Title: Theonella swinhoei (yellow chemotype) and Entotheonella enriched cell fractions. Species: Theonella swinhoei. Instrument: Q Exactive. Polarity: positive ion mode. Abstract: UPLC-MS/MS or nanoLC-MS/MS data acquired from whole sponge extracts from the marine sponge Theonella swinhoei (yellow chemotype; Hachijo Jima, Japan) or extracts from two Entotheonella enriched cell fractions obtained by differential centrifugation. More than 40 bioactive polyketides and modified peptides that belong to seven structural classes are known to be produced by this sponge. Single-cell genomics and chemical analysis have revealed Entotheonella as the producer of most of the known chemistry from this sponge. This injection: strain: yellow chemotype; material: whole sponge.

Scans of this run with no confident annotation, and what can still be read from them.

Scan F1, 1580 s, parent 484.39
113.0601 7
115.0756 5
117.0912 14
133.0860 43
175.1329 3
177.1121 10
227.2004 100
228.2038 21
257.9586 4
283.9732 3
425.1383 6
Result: By mass alone: 117.0912 C6H13O2+, 113.0601 C6H9O2+.

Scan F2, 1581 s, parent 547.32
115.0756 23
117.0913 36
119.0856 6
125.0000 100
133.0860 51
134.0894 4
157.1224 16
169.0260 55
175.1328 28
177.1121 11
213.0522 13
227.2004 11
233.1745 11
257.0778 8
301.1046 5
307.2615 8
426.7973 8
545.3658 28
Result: By mass alone: 119.0856 C9H11+, 117.0913 C6H13O2+, 115.0756 C6H11O2+.

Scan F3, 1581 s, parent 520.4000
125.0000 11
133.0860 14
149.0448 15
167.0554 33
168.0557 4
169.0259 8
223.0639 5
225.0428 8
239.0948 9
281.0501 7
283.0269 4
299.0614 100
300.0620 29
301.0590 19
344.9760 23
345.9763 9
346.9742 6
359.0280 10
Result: Likely siloxane background ion.

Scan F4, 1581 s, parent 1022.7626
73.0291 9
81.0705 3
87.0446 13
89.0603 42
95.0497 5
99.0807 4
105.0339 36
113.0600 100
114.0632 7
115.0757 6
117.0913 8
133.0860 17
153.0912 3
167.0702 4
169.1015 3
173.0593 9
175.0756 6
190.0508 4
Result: By mass alone: 117.0913 C6H13O2+, 115.0757 C6H11O2+, 113.0600 C6H9O2+, 89.0603 C4H9O2+, 87.0446 C4H7O2+, 73.0291 C3H5O2+.

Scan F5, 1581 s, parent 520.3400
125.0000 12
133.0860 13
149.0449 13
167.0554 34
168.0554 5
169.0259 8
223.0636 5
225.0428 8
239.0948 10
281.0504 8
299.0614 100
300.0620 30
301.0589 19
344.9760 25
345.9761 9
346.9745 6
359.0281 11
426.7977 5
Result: Likely siloxane background ion.

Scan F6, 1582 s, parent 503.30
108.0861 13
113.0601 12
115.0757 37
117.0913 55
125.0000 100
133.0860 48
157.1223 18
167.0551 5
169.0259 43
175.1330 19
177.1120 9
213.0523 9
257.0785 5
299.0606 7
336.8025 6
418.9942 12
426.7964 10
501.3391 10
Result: By mass alone: 117.0913 C6H13O2+, 115.0757 C6H11O2+, 113.0601 C6H9O2+.

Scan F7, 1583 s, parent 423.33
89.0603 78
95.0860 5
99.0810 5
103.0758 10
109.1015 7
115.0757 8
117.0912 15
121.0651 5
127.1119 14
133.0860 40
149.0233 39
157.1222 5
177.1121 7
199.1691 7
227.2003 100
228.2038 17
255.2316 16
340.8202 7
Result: By mass alone: 121.0651 C8H9O+, 117.0912 C6H13O2+, 115.0757 C6H11O2+, 109.1015 C8H13+, 103.0758 C5H11O2+, 95.0860 C7H11+, 89.0603 C4H9O2+.

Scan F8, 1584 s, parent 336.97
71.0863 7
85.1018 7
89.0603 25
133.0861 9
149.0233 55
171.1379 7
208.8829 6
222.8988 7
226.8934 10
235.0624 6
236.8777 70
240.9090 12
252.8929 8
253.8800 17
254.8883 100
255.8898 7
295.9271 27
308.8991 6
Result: By mass alone: 89.0603 C4H9O2+, 85.1018 C6H13+, 71.0863 C5H11+.

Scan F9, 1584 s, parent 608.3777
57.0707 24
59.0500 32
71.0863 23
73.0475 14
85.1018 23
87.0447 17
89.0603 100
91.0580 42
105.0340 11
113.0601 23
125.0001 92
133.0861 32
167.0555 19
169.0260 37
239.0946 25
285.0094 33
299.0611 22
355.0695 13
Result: By mass alone: 113.0601 C6H9O2+, 89.0603 C4H9O2+, 87.0447 C4H7O2+, 85.1018 C6H13+, 71.0863 C5H11+, 59.0500 C3H7O+, 57.0707 C4H9+.

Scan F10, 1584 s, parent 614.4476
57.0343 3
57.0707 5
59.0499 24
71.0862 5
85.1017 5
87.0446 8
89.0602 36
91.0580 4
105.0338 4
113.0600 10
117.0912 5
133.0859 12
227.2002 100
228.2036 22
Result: By mass alone: 113.0600 C6H9O2+, 89.0602 C4H9O2+, 87.0446 C4H7O2+, 71.0862 C5H11+, 59.0499 C3H7O+.

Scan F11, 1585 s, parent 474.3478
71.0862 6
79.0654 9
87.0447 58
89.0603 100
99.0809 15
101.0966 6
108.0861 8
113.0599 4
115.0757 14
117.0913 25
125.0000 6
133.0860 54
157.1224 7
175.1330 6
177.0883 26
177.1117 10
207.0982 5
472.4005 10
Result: By mass alone: 117.0913 C6H13O2+, 115.0757 C6H11O2+, 101.0966 C6H13O+, 99.0809 C6H11O+, 89.0603 C4H9O2+, 87.0447 C4H7O2+, 71.0862 C5H11+.

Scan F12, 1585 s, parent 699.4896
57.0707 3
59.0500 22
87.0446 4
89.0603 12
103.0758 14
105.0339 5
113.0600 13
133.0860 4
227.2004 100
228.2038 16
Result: By mass alone: 113.0600 C6H9O2+, 103.0758 C5H11O2+, 89.0603 C4H9O2+, 59.0500 C3H7O+.

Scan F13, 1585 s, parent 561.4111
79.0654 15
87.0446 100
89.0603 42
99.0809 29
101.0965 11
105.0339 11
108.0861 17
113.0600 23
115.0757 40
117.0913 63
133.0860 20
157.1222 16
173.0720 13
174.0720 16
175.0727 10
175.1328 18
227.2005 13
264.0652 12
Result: By mass alone: 117.0913 C6H13O2+, 115.0757 C6H11O2+, 113.0600 C6H9O2+, 101.0965 C6H13O+, 99.0809 C6H11O+, 89.0603 C4H9O2+, 87.0446 C4H7O2+.

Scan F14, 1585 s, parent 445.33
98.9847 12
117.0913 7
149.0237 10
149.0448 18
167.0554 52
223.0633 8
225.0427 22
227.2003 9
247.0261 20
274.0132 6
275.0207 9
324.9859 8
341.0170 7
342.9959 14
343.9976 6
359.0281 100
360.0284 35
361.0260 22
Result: Likely siloxane background ion.

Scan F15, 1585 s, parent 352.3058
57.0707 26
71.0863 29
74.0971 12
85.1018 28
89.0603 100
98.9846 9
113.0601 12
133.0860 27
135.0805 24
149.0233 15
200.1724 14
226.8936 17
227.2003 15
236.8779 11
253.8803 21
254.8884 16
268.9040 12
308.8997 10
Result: By mass alone: 113.0601 C6H9O2+, 89.0603 C4H9O2+, 85.1018 C6H13+, 74.0971 C4H12N+, 71.0863 C5H11+.
